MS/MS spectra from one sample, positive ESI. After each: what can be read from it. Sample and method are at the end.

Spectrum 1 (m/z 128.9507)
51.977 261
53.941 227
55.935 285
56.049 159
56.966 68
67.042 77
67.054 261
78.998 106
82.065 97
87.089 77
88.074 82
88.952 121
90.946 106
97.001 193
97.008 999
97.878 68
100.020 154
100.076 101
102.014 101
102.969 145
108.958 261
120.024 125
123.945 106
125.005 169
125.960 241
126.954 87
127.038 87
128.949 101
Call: Best ion formula, uncertain: C2H3Cl2O2+. This scan alone may not settle the call. Some main peaks are unassigned, so the spectrum may be mixed. RT = 2.2 min

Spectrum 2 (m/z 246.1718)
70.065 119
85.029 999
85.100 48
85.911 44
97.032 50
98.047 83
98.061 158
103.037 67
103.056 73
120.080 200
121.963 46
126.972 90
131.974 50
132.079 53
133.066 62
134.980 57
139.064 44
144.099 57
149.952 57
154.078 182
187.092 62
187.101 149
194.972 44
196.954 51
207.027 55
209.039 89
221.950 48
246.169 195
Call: Low-mass fragments fit 98.061 C5H8NO+, 85.029 C4H5O2+, 70.065 C4H8N+. No confident formula. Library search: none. RT = 2.2 min

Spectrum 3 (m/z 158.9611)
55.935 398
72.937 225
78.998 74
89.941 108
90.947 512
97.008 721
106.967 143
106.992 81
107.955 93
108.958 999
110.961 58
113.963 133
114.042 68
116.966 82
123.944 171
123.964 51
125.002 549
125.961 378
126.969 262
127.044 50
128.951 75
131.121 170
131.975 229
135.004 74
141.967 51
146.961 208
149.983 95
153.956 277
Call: Likely inorganic or metal-containing ion. Confidence 0.80. RT = 2.3 min

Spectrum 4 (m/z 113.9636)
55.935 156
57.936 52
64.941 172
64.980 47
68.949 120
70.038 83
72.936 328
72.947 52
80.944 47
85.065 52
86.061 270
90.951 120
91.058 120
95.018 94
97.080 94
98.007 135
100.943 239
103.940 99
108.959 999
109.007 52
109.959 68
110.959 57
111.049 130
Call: Likely inorganic or metal-containing ion. Confidence 0.65. RT = 2.3 min

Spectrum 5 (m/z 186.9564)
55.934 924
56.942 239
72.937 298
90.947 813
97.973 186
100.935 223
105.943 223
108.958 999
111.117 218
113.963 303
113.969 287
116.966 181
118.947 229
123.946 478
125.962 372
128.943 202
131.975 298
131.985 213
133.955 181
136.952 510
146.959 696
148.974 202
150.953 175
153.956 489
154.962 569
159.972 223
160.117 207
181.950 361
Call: Likely inorganic or metal-containing ion. Confidence 0.80. RT = 2.3 min

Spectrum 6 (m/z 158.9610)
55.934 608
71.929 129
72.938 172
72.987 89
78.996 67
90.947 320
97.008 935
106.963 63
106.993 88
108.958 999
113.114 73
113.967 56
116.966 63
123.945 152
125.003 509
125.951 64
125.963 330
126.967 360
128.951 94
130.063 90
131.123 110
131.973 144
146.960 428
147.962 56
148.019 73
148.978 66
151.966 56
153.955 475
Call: Likely inorganic or metal-containing ion. Confidence 0.80. RT = 2.3 min

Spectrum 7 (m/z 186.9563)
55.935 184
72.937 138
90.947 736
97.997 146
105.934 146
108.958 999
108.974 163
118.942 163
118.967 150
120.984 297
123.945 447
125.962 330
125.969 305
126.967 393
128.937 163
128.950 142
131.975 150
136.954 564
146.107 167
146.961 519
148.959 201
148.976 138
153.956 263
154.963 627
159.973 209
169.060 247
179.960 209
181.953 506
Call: Likely inorganic or metal-containing ion. Confidence 0.65. RT = 2.3 min

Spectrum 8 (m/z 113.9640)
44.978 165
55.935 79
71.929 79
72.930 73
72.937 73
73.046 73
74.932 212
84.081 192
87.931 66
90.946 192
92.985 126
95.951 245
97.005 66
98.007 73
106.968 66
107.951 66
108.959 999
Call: Likely inorganic or metal-containing ion. Confidence 0.65. RT = 2.3 min

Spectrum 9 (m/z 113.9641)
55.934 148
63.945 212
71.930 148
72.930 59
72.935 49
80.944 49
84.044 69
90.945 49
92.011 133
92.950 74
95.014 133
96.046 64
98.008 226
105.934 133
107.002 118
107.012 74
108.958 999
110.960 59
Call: Likely inorganic or metal-containing ion. Confidence 0.65. RT = 2.4 min

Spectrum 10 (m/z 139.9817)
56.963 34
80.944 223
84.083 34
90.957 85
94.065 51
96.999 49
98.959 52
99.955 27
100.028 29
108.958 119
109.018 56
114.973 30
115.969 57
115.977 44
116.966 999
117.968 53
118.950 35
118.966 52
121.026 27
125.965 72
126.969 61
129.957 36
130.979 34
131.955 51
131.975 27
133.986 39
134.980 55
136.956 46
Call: Likely inorganic or metal-containing ion. Confidence 0.65. RT = 2.4 min

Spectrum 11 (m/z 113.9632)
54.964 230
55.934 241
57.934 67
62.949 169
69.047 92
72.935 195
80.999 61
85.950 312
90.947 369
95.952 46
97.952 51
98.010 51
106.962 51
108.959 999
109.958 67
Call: Likely inorganic or metal-containing ion. Confidence 0.80. RT = 2.4 min

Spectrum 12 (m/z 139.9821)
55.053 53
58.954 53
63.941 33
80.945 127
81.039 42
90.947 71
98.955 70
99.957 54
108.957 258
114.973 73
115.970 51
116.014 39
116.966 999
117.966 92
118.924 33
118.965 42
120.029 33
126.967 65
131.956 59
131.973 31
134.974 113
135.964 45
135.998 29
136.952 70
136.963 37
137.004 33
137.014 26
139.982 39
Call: Likely inorganic or metal-containing ion. Confidence 0.65. RT = 2.4 min

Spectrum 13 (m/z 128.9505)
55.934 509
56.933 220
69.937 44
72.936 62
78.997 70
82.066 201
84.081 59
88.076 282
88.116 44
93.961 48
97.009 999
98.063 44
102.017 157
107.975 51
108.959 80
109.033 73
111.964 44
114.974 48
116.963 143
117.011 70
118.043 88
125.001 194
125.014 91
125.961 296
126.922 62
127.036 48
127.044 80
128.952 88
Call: Best ion formula, uncertain: C2H3Cl2O2+. This scan alone may not settle the call. Some main peaks are unassigned, so the spectrum may be mixed. RT = 2.4 min

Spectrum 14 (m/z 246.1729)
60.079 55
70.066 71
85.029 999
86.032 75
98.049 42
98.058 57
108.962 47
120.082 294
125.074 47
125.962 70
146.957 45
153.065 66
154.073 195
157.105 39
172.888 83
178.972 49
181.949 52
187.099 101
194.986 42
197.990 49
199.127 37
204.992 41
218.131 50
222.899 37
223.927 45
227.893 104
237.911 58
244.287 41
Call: Losses from the precursor: C3H9N to 187.099. Low-mass fragments fit 70.066 C4H8N+. No confident formula. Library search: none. RT = 2.4 min

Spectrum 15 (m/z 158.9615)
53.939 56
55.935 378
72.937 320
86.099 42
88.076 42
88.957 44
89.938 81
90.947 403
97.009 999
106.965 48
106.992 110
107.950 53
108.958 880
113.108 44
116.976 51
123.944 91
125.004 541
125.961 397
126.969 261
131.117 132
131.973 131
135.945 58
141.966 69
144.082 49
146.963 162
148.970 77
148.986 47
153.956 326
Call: Likely inorganic or metal-containing ion. Confidence 0.80. RT = 2.5 min

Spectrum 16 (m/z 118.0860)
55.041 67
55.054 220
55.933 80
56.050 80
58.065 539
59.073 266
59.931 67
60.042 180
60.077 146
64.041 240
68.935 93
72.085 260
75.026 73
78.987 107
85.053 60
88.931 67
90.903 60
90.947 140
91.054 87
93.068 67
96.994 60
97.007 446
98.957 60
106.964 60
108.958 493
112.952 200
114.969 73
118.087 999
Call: Composition C5H12NO2+; not identified further. Some main peaks are unassigned, so the spectrum may be mixed. RT = 2.5 min

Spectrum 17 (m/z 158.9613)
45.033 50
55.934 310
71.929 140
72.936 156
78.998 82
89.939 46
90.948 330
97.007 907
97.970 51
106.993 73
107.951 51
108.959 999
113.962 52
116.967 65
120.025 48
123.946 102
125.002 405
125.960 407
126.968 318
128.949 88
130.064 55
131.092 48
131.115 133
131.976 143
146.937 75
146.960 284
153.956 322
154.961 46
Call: Likely inorganic or metal-containing ion. Confidence 0.80. RT = 2.5 min

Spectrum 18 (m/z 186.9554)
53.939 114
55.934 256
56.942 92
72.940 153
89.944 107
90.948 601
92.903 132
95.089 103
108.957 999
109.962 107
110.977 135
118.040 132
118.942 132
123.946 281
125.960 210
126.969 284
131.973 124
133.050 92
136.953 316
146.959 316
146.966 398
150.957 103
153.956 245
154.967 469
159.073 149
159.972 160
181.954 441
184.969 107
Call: Likely inorganic or metal-containing ion. This scan alone may not settle the call. Confidence 0.78. RT = 2.5 min

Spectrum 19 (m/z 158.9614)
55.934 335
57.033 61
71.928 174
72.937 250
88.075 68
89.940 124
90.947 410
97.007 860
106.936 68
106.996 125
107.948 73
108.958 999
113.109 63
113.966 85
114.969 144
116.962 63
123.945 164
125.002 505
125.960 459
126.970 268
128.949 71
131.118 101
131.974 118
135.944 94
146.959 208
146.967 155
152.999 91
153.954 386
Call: Likely inorganic or metal-containing ion. Confidence 0.80. RT = 2.5 min

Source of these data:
Source: Dictyotales
Mass spectrometer: UHPLC-ESI-MS qTof
Preparation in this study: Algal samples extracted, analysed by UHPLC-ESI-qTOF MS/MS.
Study design: Metabolomic profiles of a worldwide collection of brown algae of the order Dictyotales were acquired to link chemistry to phylogeny and environment. Runs are individual algal specimens plus methanol blanks.
Dataset: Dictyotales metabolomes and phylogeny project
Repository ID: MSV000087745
